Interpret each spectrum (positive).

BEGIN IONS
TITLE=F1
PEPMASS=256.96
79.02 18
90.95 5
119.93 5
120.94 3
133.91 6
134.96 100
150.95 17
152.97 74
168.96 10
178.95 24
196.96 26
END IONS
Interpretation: Reads as inorganic or metal-containing ion. Estimated probability 0.80. RT 1.3 min.

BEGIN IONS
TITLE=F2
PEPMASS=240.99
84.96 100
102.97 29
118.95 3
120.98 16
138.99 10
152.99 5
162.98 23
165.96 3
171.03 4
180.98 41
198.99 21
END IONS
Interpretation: Reads as inorganic or metal-containing ion. Estimated probability 0.80. RT 1.3 min.

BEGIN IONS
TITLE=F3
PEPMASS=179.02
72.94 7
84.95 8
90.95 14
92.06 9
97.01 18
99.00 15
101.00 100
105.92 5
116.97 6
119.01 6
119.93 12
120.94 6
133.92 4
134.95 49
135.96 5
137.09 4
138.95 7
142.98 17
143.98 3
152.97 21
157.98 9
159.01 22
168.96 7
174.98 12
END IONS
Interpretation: Reads as calcium adduct ion (CaC3H11N2O2S+). Estimated probability 0.70. RT 1.3 min.

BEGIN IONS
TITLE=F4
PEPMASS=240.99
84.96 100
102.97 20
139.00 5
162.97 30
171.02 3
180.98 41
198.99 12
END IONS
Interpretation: Reads as inorganic or metal-containing ion. Estimated probability 0.80. RT 1.5 min.

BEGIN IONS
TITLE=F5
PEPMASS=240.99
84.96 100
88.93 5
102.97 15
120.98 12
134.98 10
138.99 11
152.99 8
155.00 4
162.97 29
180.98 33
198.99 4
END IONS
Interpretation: Reads as inorganic or metal-containing ion. Estimated probability 0.80. RT 1.5 min.

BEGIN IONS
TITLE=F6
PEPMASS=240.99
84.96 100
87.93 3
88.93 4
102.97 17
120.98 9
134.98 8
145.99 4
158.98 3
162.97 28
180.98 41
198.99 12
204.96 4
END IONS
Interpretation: Reads as inorganic or metal-containing ion. Estimated probability 0.80. RT 1.6 min.

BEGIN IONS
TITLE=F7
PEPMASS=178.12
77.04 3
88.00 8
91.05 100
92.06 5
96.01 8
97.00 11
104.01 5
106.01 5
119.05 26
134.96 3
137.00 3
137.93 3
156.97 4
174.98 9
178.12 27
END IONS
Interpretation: Ion formula probably C11H16NO+. A better scan would help confirm this. Estimated probability 0.78. RT 1.6 min.

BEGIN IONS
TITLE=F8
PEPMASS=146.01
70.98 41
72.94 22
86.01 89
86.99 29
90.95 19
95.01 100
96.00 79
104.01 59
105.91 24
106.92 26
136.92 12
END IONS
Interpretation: Reads as inorganic or metal-containing ion. A better scan would help confirm this. Estimated probability 0.70. RT 1.7 min.

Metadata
MS platform: Maxis II HD Bruker q-TOF
Sample metadata: run type: blank
Study: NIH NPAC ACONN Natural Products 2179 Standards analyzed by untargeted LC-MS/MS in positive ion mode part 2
